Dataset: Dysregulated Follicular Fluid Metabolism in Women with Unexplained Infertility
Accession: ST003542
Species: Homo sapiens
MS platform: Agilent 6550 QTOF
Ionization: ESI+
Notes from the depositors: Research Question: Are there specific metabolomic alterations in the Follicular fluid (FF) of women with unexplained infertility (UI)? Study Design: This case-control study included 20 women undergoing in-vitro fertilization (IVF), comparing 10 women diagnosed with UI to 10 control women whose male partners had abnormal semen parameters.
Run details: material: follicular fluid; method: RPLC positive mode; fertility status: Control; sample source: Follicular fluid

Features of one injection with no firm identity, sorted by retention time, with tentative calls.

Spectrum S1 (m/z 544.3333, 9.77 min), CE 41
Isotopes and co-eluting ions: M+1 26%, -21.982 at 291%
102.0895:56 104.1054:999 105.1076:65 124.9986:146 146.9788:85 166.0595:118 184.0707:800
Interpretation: Probably LPC 18:1, C26H52NO7P, as [M+Na]+. This ion alone may not settle the call.
Peak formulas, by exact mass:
- 104.1054 = C5H14NO+

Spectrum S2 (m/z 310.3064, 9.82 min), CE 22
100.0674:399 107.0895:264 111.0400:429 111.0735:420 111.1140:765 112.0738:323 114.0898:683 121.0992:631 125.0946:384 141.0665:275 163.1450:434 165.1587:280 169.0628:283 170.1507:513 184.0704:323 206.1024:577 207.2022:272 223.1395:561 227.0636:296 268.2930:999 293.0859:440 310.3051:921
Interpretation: Unassigned.

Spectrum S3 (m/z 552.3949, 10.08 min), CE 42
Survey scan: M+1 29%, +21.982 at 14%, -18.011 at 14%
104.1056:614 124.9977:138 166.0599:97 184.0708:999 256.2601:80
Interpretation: Likely formula C28H58NO7P ([M+H]+, ion C28H59NO7P+). Class: Glycerophospholipids.
Peak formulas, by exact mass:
- 104.1056 = C5H14NO+
- 184.0708 = C5H15NO4P+
- 256.2601 = C16H34NO+

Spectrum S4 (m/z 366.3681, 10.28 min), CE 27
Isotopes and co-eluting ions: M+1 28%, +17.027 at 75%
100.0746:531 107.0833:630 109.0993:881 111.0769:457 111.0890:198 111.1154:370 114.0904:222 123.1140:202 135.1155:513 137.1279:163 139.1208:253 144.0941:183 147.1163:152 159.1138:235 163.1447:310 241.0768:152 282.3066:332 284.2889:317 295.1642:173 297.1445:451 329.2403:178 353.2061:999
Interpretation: Low-mass fragments fit 147.1163 C11H15+, 135.1155 C10H15+, 111.1154 C8H15+.

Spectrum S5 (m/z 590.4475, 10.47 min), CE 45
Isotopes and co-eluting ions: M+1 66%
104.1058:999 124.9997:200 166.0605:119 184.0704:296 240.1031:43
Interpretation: A weak lead: LPC O-24:2, C32H64NO6P, [M+H]+.
Peak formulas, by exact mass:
- 104.1058 = C5H14NO+
- 124.9997 = C2H6O4P+
- 166.0605 = C5H13NO3P+

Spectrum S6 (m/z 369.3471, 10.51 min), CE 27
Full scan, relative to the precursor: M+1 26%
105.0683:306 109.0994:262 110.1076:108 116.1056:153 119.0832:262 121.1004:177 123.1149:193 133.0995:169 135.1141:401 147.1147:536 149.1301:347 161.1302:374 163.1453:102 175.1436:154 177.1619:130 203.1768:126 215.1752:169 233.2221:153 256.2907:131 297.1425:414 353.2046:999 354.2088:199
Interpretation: Ion formula C27H45+; adduct and structure open. This scan alone may not settle the call.

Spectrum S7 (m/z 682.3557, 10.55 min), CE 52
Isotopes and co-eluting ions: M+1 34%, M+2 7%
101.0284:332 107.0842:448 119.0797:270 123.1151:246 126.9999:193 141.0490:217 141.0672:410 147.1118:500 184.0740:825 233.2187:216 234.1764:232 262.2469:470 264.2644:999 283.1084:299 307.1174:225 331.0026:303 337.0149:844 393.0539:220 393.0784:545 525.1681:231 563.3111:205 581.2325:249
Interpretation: Low-mass fragments fit 123.1151 C9H15+, 119.0797 C4H11N2O2+, 107.0842 C8H11+.

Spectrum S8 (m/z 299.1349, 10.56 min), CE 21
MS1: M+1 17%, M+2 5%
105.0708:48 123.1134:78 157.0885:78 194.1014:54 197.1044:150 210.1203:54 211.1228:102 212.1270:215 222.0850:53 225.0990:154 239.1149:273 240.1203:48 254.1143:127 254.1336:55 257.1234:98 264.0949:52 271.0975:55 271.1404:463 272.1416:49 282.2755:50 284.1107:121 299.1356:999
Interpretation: Tentative composition C15H20N2NaO3+.
Peak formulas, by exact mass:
- 197.1044 = C11H14N2Na+
- 212.1270 = C11H18NO3+
- 225.0990 = C12H14N2NaO+
- 254.1143 = C14H17NNaO2+
- 257.1234 = C13H18N2NaO2+
- 271.1404 = C14H20N2NaO2+
- 284.1107 = C14H17N2NaO3+•
- 299.1356 = precursor

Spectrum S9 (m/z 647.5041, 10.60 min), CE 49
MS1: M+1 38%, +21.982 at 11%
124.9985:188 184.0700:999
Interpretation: Tentative composition C35H72N2O6P+. This scan alone may not settle the call.

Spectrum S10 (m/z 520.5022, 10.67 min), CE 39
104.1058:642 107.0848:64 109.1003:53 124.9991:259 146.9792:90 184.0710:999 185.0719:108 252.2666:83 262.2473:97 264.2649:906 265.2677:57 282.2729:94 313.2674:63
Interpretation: Low-mass fragments fit 109.1003 C8H13+, 107.0848 C8H11+, 104.1058 C5H14NO+. Commonly read as 104.1058 (choline), though other structures fit. The spectrum may be mixed.

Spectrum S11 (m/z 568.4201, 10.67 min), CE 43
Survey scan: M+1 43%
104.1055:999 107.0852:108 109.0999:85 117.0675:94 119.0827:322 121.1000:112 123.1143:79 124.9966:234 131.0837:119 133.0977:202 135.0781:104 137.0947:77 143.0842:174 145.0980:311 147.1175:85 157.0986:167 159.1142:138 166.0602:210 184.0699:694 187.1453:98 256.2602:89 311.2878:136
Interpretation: Low-mass fragments fit 143.0842 C11H11+, 131.0837 C10H11+, 121.1000 C9H13+, 109.0999 C8H13+, 107.0852 C8H11+, 104.1055 C5H14NO+. Commonly read as 104.1055 (choline), though other structures fit.

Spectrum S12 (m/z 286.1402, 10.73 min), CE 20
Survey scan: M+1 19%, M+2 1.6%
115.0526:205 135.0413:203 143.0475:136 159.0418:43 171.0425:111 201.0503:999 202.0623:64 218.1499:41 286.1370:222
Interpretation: Ion formula C17H20NO3+; adduct and structure open. This scan alone may not settle the call. Some main peaks are unassigned, so the spectrum may be mixed.

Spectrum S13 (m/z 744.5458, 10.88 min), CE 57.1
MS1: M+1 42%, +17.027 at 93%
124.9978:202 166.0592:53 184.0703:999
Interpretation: Ion formula C41H79NO8P+; adduct and structure open. This scan alone may not settle the call.

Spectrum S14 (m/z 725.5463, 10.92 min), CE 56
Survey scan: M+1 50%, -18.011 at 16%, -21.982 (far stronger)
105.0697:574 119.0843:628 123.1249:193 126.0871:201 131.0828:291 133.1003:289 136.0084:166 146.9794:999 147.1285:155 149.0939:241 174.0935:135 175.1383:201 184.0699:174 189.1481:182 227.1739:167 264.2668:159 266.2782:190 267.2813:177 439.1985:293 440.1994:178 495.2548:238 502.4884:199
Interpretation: Low-mass fragments fit 133.1003 C10H13+, 119.0843 C9H11+, 105.0697 C8H9+.

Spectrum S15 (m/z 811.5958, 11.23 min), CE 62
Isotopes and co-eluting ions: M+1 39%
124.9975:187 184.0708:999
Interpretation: Lipid PC 38:4 (C46H84NO8P, [M+H]+); chains and positions are not fixed. The selected precursor is its M+1 isotope peak.

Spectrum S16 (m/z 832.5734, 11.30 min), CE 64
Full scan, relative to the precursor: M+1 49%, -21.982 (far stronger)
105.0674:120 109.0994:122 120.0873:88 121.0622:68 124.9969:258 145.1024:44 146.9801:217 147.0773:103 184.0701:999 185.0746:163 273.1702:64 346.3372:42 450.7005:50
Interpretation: Tentative composition C48H83NO8P+. This scan alone may not settle the call.

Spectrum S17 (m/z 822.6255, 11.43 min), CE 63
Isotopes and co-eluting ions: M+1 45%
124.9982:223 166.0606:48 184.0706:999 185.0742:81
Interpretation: Tentative composition C48H89NO7P+. Class: Glycerophospholipids. This scan alone may not settle the call.
Peak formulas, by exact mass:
- 124.9982 = C2H6O4P+
- 166.0606 = C5H13NO3P+
- 184.0706 = C9H12O4+•

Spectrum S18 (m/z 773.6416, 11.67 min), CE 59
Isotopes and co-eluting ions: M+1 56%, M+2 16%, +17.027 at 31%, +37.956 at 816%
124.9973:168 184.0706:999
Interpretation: Ion formula C44H90N2O6P+; adduct and structure open.

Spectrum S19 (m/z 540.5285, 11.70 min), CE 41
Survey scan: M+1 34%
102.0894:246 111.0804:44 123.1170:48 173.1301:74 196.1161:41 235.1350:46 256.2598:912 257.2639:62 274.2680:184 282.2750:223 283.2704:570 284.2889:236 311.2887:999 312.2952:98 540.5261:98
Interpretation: Ion formula C34H70NO3+; adduct and structure open. This scan alone may not settle the call. Some main peaks are unassigned, so the spectrum may be mixed.

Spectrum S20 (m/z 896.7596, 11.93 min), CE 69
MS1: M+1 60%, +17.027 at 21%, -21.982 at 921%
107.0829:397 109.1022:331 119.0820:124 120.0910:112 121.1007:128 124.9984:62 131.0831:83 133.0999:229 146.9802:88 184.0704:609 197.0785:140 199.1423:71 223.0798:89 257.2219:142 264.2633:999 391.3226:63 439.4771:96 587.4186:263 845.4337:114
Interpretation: Low-mass fragments fit 133.0999 C10H13+, 121.1007 C9H13+.

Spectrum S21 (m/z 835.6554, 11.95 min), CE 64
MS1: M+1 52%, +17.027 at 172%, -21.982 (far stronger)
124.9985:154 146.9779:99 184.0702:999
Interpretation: Tentative composition C47H93N2NaO6P+. This ion alone may not settle the call.

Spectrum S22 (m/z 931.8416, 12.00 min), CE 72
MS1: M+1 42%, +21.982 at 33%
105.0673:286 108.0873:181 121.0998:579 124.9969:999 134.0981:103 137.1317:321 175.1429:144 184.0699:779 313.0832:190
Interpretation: Low-mass fragments fit 137.1317 C10H17+, 121.0998 C9H13+.
